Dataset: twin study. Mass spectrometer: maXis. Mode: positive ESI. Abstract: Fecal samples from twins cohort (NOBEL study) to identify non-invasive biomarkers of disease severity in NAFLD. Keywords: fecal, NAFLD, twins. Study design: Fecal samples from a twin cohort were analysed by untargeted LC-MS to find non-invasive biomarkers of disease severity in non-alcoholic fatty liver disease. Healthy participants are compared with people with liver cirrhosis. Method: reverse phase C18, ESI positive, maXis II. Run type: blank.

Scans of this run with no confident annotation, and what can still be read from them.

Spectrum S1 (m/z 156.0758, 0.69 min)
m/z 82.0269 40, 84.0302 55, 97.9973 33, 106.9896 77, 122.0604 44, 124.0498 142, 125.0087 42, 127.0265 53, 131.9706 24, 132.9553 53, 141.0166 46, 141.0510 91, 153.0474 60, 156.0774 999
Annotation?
Tentative composition C6H10N3O2+. This scan alone may not settle the call.

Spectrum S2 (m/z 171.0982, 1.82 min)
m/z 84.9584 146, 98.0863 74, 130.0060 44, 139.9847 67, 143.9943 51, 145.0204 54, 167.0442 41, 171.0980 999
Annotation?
Tentative composition C7H16NaO3+. This scan alone may not settle the call.

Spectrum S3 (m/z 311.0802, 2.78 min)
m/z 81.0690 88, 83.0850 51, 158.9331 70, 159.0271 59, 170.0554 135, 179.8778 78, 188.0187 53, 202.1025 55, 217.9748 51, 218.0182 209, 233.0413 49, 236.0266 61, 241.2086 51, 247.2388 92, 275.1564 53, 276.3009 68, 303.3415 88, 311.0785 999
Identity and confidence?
Tentative composition C12H15N4O4S+. This scan alone may not settle the call.

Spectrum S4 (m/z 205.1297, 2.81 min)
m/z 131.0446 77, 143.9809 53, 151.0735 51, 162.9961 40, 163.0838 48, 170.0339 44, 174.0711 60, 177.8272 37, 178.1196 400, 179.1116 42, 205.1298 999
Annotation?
Tentative composition C10H18N2NaO+. This scan alone may not settle the call. (p = 0.89).
Peak assignments: 163.0838: C7H12N2NaO+; 178.1196: C9H17NNaO+; 205.1298: C10H18N2NaO+ (precursor)

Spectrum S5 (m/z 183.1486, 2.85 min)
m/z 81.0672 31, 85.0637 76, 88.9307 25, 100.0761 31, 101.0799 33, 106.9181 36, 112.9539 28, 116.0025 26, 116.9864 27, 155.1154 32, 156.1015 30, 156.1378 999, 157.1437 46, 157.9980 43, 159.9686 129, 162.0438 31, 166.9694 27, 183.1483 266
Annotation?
C10H19N2O+; most likely C10H18N2O as [M+H]+. No structure assigned. This scan alone may not settle the call. (p = 0.92).
Peak assignments: 85.0637: C5H9O+; 156.1378: C9H18NO+; 183.1483: C10H19N2O+ (precursor)

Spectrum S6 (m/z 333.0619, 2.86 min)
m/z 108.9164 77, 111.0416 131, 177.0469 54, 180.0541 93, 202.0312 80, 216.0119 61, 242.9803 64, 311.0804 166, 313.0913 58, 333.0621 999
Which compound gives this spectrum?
The ion is C12H14N4NaO4S+. This ion alone may not settle the call. (p = 0.94).
Peak assignments: 111.0416: C4H8NaO2+; 177.0469: C9H9N2S+; 202.0312: C11H8NOS+; 216.0119: C11H6NO2S+; 333.0621: C12H14N4NaO4S+ (precursor)

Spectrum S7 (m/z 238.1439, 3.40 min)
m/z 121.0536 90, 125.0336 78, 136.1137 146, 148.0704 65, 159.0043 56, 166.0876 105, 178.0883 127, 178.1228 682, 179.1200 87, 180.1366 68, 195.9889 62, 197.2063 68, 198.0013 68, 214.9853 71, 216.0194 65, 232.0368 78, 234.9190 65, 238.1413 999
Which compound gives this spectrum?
The ion is C13H20NO3+. This scan alone may not settle the call.

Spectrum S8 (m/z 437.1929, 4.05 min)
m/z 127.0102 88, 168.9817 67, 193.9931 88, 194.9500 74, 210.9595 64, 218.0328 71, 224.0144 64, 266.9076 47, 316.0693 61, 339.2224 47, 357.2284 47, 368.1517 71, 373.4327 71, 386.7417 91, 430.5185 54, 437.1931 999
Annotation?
Tentative composition C24H30NaO6+. This scan alone may not settle the call.

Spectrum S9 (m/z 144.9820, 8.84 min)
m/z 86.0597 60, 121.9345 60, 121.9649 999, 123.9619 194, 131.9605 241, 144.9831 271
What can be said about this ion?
Likely inorganic or metal-containing ion. (p = 0.80)

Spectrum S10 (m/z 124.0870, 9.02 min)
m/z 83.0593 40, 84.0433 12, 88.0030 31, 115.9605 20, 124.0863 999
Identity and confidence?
The ion is C6H10N3+.

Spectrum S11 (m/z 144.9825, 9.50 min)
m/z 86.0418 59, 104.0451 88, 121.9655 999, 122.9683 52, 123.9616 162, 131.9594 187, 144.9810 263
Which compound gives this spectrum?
Likely inorganic or metal-containing ion. (p = 0.80)

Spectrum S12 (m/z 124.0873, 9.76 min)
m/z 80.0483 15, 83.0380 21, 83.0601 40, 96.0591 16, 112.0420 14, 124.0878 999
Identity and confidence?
Tentative composition C6H10N3+. (p = 0.85).
Peak assignments: 80.0483: C5H6N+; 83.0601: C4H7N2+; 124.0878: C6H10N3+ (precursor)

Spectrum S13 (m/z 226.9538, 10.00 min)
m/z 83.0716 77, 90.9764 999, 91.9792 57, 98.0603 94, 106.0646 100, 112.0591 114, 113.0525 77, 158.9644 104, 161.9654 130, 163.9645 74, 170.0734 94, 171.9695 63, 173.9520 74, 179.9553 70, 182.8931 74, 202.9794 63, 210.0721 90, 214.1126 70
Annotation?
No confident formula. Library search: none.
